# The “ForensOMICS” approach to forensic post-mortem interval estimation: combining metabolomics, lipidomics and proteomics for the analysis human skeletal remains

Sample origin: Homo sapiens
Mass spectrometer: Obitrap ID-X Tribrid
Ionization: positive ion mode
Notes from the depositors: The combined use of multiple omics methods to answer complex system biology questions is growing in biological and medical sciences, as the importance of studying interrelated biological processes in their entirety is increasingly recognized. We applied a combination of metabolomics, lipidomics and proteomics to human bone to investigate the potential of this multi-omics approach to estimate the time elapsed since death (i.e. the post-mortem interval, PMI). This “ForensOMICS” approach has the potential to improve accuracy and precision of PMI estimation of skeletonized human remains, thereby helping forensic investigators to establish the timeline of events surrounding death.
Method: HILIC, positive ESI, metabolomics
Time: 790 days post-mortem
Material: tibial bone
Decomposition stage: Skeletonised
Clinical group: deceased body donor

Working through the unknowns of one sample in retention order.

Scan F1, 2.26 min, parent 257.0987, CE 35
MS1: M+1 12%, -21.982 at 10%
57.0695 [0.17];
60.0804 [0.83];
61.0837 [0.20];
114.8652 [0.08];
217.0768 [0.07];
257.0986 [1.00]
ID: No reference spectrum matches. Formula: undetermined.

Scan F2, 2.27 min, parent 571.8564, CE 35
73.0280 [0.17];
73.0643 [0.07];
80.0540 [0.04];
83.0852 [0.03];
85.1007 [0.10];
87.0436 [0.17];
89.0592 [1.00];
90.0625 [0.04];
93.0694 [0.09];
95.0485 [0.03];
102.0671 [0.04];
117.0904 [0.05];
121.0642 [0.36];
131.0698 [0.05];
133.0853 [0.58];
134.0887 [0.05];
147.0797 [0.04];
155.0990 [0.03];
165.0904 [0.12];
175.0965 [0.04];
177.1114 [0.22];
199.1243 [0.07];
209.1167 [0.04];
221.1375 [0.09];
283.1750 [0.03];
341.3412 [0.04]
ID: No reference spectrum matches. Formula: undetermined. The spectrum may be mixed.

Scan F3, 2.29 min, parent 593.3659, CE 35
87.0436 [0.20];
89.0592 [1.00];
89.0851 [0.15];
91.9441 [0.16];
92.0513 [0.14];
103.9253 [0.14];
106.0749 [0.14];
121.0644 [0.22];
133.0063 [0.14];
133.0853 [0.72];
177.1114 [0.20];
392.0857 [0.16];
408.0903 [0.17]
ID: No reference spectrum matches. Tentative formulas, best first: C33H53O9+ (51% of fragment height). The first would be C33H52O9 as [M+H]+. Under C33H53O9+: assigned ions: 121.0644 C8H9O+, 87.0436 C4H7O2+. The spectrum may be mixed.

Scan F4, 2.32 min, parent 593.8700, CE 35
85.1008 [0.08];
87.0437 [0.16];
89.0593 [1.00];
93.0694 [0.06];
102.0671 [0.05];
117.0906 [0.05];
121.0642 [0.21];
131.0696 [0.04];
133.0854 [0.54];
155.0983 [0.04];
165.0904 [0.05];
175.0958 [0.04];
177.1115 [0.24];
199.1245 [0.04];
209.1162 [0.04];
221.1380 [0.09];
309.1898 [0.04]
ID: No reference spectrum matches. Formula: undetermined. The spectrum may be mixed.

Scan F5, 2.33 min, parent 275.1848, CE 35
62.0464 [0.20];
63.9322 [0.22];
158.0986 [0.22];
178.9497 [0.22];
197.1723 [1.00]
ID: The ion is C14H27O5+. This scan alone may not settle the call. Some main peaks are unassigned, so the spectrum may be mixed.

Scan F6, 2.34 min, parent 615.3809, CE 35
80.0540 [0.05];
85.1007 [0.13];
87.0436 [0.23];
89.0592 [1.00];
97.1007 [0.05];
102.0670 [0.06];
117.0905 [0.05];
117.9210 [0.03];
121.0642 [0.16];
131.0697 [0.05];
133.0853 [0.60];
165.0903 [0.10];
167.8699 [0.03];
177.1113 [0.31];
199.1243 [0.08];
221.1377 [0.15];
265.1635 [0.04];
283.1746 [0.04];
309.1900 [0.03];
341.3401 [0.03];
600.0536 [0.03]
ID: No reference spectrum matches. Formula: undetermined. The spectrum may be mixed.

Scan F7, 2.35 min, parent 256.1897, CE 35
84.0440 [0.26] [C4H6NO+];
95.0852 [0.13] [C7H11+];
196.1689 [1.00] [C12H22NO+ loss of C2H4O2]
ID: Ion C14H26NO3+, likely [M+H]+ of C14H25NO3; structure open. (p = 0.82)

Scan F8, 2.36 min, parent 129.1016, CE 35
69.0695 [0.60] [C5H9+ loss of CH4N2O];
86.0960 [1.00] [C5H12N+ loss of HNCO];
93.0497 [0.06];
112.0752 [0.76] [C6H10NO+ loss of NH3];
129.1017 [0.85] [C6H13N2O+ precursor]
ID: [M+H]+ of C6H12N2O; best candidate, uncertain: piperidine-1-carboxamide, NC(=O)N1CCCCC1. (p = 0.69).
Possible structures for C6H12N2O [M+H]+ (probability): piperidine-1-carboxamide, NC(=O)N1CCCCC1: 0.69 | other: 0.31

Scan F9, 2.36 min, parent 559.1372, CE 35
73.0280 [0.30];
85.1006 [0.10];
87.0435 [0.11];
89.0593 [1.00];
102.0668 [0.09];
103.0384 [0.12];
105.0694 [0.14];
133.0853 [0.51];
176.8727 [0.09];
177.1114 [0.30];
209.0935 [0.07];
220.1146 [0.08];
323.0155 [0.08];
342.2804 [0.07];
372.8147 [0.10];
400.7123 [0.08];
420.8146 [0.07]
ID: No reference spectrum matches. Tentative formulas, best first: C34H23O8+ (66% of fragment height). The first would be C34H22O8 as [M+H]+. Under C34H23O8+: fragments: 105.0694 C8H9+, 103.0384 C4H7O3+, 87.0435 C4H7O2+, 73.0280 C3H5O2+. The spectrum may be mixed.

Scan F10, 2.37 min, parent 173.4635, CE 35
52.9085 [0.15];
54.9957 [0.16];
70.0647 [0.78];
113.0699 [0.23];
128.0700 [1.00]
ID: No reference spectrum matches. Formula: undetermined.

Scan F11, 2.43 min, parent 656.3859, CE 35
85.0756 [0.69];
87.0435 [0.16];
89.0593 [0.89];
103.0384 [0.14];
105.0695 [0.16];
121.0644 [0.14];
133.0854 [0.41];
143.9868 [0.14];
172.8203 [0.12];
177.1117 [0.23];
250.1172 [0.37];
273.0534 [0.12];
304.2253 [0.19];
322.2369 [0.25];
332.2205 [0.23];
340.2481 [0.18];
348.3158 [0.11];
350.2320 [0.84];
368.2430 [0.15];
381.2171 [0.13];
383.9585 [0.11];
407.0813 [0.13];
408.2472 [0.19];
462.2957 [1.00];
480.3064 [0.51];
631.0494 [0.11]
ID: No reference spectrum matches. Formula: undetermined.

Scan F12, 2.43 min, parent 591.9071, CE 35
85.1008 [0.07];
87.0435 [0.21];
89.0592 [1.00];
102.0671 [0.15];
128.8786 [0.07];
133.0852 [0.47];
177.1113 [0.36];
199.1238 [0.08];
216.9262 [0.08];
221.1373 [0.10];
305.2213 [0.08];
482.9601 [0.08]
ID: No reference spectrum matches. Formula: undetermined. The spectrum may be mixed.

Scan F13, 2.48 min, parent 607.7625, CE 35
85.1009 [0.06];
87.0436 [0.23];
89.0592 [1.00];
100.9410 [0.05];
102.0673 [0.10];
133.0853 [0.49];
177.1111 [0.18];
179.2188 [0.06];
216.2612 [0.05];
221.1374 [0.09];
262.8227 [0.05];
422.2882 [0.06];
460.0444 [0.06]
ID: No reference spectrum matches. Formula: undetermined. The spectrum may be mixed.

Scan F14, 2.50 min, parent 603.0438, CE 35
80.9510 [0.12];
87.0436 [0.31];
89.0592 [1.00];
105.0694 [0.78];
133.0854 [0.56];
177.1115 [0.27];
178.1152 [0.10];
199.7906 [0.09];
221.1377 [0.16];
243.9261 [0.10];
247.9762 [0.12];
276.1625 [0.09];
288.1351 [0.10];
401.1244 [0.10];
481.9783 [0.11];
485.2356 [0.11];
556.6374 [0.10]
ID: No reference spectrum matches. Formula: undetermined. The spectrum may be mixed.

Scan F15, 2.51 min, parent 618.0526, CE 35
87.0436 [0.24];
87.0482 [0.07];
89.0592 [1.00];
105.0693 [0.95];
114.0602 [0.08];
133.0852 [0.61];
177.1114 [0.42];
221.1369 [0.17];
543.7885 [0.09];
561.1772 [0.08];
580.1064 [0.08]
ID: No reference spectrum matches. Tentative formulas, best first: C15H25NO23P+ (75% of fragment height); C20H21NNaO20+ (75% of fragment height). The spectrum may be mixed.
